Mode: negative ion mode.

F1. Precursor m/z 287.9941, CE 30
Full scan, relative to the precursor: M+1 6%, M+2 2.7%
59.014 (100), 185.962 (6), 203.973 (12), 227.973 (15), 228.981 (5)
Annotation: Neutral losses: C2H4O2 to 227.973. Formula candidates: C8H8N3O5P2- (score 0.43, explains 95%). tR 17.5 min.

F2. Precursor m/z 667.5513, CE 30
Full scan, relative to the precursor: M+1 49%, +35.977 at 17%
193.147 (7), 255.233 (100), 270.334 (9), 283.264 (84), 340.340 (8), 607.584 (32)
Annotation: Best ion formula, uncertain: C40H75O7-. This scan alone may not settle the call. Confidence 0.78. tR 17.5 min.

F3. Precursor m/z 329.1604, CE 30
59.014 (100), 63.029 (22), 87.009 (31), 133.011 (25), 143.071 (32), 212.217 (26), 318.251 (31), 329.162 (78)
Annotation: Best ion formula, uncertain: C16H25O7-. This scan alone may not settle the call. Confidence 0.85. The spectrum may be mixed. tR 17.5 min.

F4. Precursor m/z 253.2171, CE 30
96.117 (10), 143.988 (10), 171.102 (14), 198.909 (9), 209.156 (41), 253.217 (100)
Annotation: The ion is C16H29O2-. Possibly formed in the source. The spectrum may be mixed. tR 17.5 min.

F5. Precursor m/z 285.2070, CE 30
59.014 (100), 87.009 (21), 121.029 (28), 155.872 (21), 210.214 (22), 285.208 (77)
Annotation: Best ion formula, uncertain: C16H29O4-. Confidence 0.85. The spectrum may be mixed. tR 17.5 min.

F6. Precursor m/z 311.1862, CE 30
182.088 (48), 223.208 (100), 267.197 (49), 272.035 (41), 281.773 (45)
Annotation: Neutral losses: CO2 to 267.197. Ion C17H27O5-, likely [M-H]- of C17H28O5; structure open. Confidence 0.86. The spectrum may be mixed. tR 17.5 min.
Ranked candidates for C17H28O5 [M-H]-: COC(C)(C)CCCC(C)CC=C(C(=O)O)C(C)=CC(=O)O: 0.48; none of these: 0.52

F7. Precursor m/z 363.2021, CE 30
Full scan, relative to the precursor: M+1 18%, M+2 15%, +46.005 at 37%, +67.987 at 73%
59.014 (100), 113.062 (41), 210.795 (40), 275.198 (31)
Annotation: Best ion formula, uncertain: C17H31O8-. Confidence 0.79. tR 17.5 min.

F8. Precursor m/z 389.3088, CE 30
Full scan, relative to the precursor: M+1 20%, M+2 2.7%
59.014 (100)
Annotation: Formula candidates: C22H45O3S- (score 0.58, explains 65%). Top candidate: [M-H]- of C22H46O3S. tR 17.5 min.

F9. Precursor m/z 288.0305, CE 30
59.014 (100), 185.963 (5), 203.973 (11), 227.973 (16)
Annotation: Formula candidates: C11H12Cl2N3O2- (score 0.56, explains 95%). Top candidate: [M-H]- of C11H13Cl2N3O2. The spectrum may be mixed. tR 17.5 min.

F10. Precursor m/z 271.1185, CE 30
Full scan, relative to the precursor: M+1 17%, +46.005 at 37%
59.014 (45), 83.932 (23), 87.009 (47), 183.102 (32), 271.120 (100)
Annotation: Best ion formula, uncertain: C13H19O6-. Confidence 0.84. tR 17.5 min.

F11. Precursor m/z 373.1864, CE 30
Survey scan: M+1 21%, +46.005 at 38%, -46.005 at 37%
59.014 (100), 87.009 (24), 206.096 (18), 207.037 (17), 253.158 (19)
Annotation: Best ion formula, uncertain: C18H29O8-. Confidence 0.72. tR 17.5 min.

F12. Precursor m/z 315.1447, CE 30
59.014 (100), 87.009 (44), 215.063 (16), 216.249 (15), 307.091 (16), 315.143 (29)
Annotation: Best ion formula, uncertain: C15H23O7-. This scan alone may not settle the call. Confidence 0.83. The spectrum may be mixed. tR 17.5 min.

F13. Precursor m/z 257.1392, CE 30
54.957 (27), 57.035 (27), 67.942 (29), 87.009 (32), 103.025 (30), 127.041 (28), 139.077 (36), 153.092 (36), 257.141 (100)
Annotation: The ion is C13H21O5-. This scan alone may not settle the call. Confidence 0.93. The spectrum may be mixed. tR 17.5 min.

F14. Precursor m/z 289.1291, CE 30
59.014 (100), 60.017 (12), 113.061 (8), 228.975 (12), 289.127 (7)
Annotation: Best ion formula, uncertain: C13H21O7-. Confidence 0.80. The spectrum may be mixed. tR 17.6 min.

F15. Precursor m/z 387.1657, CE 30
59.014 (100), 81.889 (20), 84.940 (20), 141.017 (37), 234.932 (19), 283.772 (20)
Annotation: Best ion formula, uncertain: C18H27O9-. This scan alone may not settle the call. The spectrum may be mixed. tR 17.6 min.

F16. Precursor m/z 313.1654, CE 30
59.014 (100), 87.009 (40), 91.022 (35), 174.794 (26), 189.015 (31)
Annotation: Best ion formula, uncertain: C16H25O6-. Confidence 0.86. The spectrum may be mixed. tR 17.6 min.

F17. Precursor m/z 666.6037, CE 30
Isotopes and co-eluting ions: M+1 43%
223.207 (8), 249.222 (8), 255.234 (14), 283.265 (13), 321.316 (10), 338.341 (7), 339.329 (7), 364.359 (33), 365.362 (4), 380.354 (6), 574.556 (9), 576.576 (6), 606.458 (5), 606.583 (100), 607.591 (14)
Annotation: Neutral losses: C2H4O2 to 606.583. Ion C41H80NO5-, likely [M+CH3COO]- of C39H77NO3; structure open. Likely class: Sphingolipids. Confidence 0.96. tR 17.6 min.

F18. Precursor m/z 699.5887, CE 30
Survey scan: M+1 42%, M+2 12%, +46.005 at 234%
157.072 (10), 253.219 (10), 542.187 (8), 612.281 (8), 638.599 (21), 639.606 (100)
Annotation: Reads as inorganic or metal-containing ion. This scan alone may not settle the call. Confidence 0.78. tR 17.6 min.

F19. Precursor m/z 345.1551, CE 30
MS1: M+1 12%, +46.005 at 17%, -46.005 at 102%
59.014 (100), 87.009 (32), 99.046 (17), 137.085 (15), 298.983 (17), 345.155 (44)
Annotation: Best ion formula, uncertain: C16H25O8-. Confidence 0.85. tR 17.6 min.

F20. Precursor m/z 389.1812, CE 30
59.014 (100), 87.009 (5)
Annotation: Best ion formula, uncertain: C18H29O9-. Confidence 0.67. The spectrum may be mixed. tR 17.6 min.

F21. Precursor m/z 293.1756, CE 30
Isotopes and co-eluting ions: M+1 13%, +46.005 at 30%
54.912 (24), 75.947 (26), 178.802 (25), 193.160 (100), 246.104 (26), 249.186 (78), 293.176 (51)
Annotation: Neutral losses: CO2 to 249.186. Best ion formula, uncertain: C17H25O4-. Confidence 0.82. tR 17.6 min.

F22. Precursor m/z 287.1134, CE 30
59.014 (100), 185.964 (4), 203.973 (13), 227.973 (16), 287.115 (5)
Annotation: Best ion formula, uncertain: C13H19O7-. Confidence 0.56. The spectrum may be mixed. tR 17.6 min.

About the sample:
Source: Caenorhabditis elegans
Instrument: Thermo Orbitrap ID-X Tribrid
Medium: NGM plates with OP50, 51 mM NaCl
Material: whole worms (day 1 adults)
Time: day 1 adult
Genotype: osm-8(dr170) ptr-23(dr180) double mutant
Method: negative mode lipidomics, C18
Sample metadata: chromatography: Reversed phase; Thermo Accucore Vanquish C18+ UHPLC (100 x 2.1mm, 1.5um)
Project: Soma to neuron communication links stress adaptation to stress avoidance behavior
